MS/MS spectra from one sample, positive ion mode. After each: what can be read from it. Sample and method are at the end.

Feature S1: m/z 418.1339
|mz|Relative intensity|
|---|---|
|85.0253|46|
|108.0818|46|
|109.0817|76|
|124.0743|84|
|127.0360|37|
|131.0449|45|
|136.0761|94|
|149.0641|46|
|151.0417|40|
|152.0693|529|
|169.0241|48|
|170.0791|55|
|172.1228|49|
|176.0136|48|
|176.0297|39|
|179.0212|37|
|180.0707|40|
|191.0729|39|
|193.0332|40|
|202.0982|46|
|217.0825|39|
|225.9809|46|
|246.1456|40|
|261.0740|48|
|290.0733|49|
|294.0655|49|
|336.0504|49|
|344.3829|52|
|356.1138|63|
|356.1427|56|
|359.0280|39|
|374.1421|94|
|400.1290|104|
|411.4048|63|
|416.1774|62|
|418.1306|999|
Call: C17H24NO11+; most likely C17H23NO11 as [M+H]+. No structure assigned. This scan alone may not settle the call. Estimated probability 0.70. RT = 0.9 min.
Chance of each structure for C17H23NO11 [M+H]+: Cc1ncc(COC2OC(COC(=O)CC(=O)O)C(O)C(O)C2O)c(CO)c1O: 0.27; something else: 0.73
Assigned peaks: m/z 124.0743 C7H10NO+; m/z 152.0693 C8H10NO2+; m/z 170.0791 C8H12NO3+; m/z 193.0332 C6H9O7+; m/z 225.9809 C4H4NO10+; m/z 261.0740 C14H13O5+; m/z 374.1421 C16H24NO9+ loss of CO2; m/z 418.1306 C17H24NO11+ precursor

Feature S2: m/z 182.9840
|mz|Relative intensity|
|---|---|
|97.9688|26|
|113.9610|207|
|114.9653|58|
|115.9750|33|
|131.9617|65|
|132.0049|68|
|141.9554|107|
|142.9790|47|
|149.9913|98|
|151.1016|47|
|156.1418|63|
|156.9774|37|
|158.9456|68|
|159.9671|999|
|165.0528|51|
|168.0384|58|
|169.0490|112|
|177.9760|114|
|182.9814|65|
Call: Likely inorganic or metal-containing ion. Estimated probability 0.80. RT = 0.9 min

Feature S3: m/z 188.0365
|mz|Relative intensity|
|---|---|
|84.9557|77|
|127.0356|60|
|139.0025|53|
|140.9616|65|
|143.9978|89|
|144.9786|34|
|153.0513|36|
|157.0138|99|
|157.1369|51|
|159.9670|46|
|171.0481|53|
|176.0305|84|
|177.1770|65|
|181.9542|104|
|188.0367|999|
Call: Best ion formula, uncertain: C7H10NO3S+. This scan alone may not settle the call. RT = 1.0 min

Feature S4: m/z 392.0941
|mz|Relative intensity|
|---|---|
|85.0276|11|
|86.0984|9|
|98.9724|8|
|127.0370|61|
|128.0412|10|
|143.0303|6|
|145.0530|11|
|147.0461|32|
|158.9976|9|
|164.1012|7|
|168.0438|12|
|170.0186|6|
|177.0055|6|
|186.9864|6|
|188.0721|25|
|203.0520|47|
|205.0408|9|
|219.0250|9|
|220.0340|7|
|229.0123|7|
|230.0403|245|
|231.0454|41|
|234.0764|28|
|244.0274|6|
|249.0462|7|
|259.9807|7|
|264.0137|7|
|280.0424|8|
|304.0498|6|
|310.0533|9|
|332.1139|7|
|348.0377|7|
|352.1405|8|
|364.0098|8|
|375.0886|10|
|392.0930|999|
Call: C16H19NNaO9+; most likely C16H19NO9 as [M+Na]+. No structure assigned. This scan alone may not settle the call. Estimated probability 0.90. RT = 1.1 min.
Chance of each structure for C16H19NO9 [M+Na]+: O=C(O)CC1(OC2OC(CO)C(O)C(O)C2O)C(=O)Nc2ccccc21: 0.13; something else: 0.87
Assigned peaks: m/z 85.0276 C4H5O2+; m/z 168.0438 C11H6NO+; m/z 203.0520 C6H12NaO6+; m/z 230.0403 C10H9NNaO4+; m/z 392.0930 C16H19NNaO9+ precursor

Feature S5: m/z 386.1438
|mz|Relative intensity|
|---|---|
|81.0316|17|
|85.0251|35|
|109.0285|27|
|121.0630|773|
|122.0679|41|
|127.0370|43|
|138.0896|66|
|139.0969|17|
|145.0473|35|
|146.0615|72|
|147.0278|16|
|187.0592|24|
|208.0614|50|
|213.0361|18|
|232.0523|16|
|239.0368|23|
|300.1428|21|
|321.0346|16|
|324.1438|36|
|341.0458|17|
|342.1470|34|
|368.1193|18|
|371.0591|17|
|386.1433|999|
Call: Ion formula C17H24NO9+; adduct and structure open. This scan alone may not settle the call. Estimated probability 0.91. RT = 1.1 min.
Assigned peaks: m/z 121.0630 C8H9O+; m/z 138.0896 C8H12NO+; m/z 324.1438 C16H22NO6+ loss of CH2O3; m/z 386.1433 C17H24NO9+ precursor

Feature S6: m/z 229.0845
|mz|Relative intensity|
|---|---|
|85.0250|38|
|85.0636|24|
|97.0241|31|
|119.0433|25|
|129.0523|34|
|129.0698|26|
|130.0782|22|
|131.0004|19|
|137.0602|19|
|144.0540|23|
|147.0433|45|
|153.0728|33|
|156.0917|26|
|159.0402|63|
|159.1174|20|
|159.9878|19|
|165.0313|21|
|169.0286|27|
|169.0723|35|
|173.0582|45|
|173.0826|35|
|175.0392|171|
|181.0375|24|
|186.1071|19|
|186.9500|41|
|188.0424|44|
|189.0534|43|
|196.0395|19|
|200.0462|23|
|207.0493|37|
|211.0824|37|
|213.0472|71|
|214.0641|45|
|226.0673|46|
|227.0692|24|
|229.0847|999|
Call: Best ion formula, uncertain: C14H13O3+. RT = 1.2 min

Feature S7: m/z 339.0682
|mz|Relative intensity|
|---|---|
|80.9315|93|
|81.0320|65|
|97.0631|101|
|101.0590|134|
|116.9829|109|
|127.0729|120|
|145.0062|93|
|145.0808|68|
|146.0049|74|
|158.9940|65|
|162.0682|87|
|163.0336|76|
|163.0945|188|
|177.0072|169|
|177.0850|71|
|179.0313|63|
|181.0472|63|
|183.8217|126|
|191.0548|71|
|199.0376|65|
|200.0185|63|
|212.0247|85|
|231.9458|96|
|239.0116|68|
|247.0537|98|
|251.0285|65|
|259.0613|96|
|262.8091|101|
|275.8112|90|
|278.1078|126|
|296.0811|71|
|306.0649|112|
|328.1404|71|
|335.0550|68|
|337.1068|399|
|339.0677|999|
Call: Unassigned. RT = 1.1 min

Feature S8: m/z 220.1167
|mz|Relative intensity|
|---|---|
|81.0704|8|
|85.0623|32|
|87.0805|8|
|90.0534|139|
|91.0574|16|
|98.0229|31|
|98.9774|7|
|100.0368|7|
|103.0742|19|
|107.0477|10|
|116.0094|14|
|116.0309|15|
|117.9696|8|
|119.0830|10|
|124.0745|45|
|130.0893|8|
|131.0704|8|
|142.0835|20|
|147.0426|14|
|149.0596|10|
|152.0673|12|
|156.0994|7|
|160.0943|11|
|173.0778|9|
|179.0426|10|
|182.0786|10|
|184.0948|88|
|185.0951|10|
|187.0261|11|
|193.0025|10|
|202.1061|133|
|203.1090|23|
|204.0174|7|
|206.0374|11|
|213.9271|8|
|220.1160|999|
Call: [M+H]+ of C9H17NO5, probably pantothenic acid, CC(C)(CO)C(O)C(=O)NCCC(=O)O. Class: Organooxygen compounds. Estimated probability 0.89. RT = 1.1 min.
Chance of each structure for C9H17NO5 [M+H]+: pantothenic acid, CC(C)(CO)C(O)C(=O)NCCC(=O)O: 0.89; something else: 0.11
Assigned peaks: m/z 87.0805 C5H11O+; m/z 90.0534 C3H8NO2+; m/z 98.0229 C4H4NO2+; m/z 103.0742 C5H11O2+ (piece *C(O)C(C)(C)CO); m/z 107.0477 C7H7O+; m/z 124.0745 C7H10NO+ loss of C2H8O4; m/z 149.0596 C9H9O2+ loss of H9NO3; m/z 184.0948 C9H14NO3+ loss of 2 H2O; m/z 202.1061 C9H16NO4+ loss of H2O; m/z 220.1160 C9H18NO5+ precursor

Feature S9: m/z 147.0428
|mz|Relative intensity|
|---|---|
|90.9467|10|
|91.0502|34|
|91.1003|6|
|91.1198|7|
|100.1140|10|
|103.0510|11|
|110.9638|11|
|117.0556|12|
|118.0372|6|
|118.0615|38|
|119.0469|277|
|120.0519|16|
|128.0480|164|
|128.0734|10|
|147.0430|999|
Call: Ion formula C9H7O2+; adduct and structure open. This scan alone may not settle the call. RT = 1.1 min

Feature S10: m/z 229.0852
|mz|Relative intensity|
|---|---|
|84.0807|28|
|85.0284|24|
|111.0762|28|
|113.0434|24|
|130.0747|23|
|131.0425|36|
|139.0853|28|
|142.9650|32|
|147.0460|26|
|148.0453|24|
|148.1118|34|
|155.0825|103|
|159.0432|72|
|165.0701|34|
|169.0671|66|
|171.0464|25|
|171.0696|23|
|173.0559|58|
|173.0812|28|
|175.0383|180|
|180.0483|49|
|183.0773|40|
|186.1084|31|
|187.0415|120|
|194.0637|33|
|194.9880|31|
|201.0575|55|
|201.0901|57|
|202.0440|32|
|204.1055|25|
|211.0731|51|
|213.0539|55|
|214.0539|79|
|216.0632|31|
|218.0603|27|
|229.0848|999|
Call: Losses from the precursor: CO to 201.0901, CH2O2 + H2O to 165.0701. Low-mass fragments fit 85.0284 C4H5O2+, 84.0807 C5H10N+. Commonly read as 84.0807 (lysine or pipecolate immonium), though other structures fit. RT = 1.1 min

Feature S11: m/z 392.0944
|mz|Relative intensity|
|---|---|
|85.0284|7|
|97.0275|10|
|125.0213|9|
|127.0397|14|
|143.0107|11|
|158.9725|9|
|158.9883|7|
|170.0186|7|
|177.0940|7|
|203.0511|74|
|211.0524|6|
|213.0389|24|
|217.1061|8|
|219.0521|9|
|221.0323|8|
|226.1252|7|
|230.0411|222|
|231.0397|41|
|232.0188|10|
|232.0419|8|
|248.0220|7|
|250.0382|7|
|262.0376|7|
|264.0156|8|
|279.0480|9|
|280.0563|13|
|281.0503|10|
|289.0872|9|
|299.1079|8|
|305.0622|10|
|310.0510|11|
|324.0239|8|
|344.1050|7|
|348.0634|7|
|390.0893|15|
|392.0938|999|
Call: C16H19NNaO9+; most likely C16H19NO9 as [M+Na]+. No structure assigned. This scan alone may not settle the call. Estimated probability 0.85. RT = 1.1 min.
Chance of each structure for C16H19NO9 [M+Na]+: O=C(O)CC1(OC2OC(CO)C(O)C(O)C2O)C(=O)Nc2ccccc21: 0.13; something else: 0.87
Assigned peaks: m/z 97.0275 C5H5O2+; m/z 203.0511 C6H12NaO6+; m/z 213.0389 C9H9O6+; m/z 230.0411 C10H9NNaO4+; m/z 232.0188 C9H7NNaO5+; m/z 310.0510 C11H13NNaO8+ loss of C5H6O

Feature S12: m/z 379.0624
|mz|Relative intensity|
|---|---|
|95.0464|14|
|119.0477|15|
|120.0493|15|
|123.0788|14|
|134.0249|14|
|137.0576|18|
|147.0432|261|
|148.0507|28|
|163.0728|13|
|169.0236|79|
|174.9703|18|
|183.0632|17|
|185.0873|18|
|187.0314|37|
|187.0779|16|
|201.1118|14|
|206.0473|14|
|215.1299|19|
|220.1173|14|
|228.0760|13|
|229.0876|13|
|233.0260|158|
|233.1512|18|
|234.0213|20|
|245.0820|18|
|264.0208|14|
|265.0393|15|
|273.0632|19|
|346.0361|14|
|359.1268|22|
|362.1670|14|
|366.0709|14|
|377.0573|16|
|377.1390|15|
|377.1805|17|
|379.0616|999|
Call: Best ion formula, uncertain: C15H16NaO10+. This scan alone may not settle the call. Estimated probability 0.82. RT = 1.1 min.
Chance of each structure for C15H16O10 [M+Na]+: Coumaroyl + C6H9O8, O=C(C=Cc1ccc(O)cc1)OC(C(=O)O)C(O)C(O)C(O)C(=O)O: 0.15; something else: 0.85
Assigned peaks: m/z 95.0464 C4H8NaO+; m/z 119.0477 C8H7O+; m/z 123.0788 C8H11O+; m/z 147.0432 C9H7O2+; m/z 148.0507 C9H8O2+•; m/z 163.0728 C8H12NaO2+; m/z 174.9703 CH3O10+; m/z 183.0632 C9H11O4+; m/z 233.0260 C6H10NaO8+; m/z 379.0616 C15H16NaO10+ precursor

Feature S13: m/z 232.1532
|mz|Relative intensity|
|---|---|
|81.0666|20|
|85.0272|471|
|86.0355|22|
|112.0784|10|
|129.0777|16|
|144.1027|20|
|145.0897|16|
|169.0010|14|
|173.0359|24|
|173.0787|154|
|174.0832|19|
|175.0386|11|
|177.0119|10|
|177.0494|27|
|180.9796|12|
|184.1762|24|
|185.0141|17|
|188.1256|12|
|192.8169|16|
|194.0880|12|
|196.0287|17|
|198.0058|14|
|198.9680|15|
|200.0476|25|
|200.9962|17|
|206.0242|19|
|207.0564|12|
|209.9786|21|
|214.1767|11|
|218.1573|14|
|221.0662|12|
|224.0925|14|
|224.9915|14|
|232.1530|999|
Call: Ion formula C11H22NO4+; adduct and structure open. This scan alone may not settle the call. Estimated probability 0.98. RT = 1.1 min.
Assigned peaks: m/z 85.0272 C4H5O2+; m/z 173.0787 C8H13O4+ loss of C3H9N; m/z 232.1530 C11H22NO4+ precursor

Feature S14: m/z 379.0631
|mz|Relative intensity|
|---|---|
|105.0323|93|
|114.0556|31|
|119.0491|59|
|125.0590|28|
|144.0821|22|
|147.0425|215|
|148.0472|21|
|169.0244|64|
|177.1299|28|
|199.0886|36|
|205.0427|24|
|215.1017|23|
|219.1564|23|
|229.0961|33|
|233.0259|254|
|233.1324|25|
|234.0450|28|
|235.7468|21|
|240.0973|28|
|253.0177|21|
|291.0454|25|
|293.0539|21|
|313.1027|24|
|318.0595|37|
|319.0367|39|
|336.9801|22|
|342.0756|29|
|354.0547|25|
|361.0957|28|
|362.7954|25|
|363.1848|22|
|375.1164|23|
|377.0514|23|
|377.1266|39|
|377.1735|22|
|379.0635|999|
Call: Best ion formula, uncertain: C15H16NaO10+. This scan alone may not settle the call. Estimated probability 0.79. RT = 1.1 min.
Chance of each structure for C15H16O10 [M+Na]+: Coumaroyl + C6H9O8, O=C(C=Cc1ccc(O)cc1)OC(C(=O)O)C(O)C(O)C(O)C(=O)O: 0.15; something else: 0.85
Assigned peaks: m/z 105.0323 C7H5O+; m/z 119.0491 C8H7O+; m/z 125.0590 C7H9O2+; m/z 147.0425 C9H7O2+; m/z 169.0244 C9H6NaO2+; m/z 233.0259 C6H10NaO8+; m/z 240.0973 C12H16O5+•; m/z 253.0177 C7H9O10+; m/z 291.0454 C12H12NaO7+ loss of C3H4O3; m/z 379.0635 C15H16NaO10+ precursor

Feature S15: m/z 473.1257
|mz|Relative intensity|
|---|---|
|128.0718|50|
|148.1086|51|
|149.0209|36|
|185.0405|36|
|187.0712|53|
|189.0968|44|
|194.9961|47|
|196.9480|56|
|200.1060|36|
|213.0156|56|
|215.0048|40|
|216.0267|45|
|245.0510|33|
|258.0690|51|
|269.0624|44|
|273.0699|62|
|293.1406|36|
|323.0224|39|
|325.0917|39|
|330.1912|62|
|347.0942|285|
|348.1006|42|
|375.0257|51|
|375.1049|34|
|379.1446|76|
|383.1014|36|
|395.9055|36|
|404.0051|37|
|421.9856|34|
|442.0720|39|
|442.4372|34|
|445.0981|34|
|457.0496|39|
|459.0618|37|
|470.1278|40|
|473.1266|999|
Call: Losses from the precursor: C12H20O10 to 149.0209. RT = 1.0 min

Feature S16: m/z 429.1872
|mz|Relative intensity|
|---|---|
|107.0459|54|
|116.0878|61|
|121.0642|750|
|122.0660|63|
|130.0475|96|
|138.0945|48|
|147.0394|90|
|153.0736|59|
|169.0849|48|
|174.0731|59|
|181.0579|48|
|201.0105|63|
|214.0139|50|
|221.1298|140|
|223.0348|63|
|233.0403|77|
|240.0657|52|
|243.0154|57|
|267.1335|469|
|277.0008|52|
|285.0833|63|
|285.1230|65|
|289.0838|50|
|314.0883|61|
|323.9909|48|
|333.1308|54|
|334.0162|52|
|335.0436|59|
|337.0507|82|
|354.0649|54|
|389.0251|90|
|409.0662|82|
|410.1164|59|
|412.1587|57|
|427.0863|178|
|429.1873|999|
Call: Losses from the precursor: C6H10O5 to 267.1335. Low-mass fragments fit 121.0642 C8H9O+. RT = 1.0 min

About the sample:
Organism or sample type: Citrus sinensis
Acquired on: maXis 4G
Preparation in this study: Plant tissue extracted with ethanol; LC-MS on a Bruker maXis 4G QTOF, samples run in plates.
Hlb disease rating: 3
Genotype: rootstock: Cleopatra Mandarin
Strain: Temple
Material: Roots
Data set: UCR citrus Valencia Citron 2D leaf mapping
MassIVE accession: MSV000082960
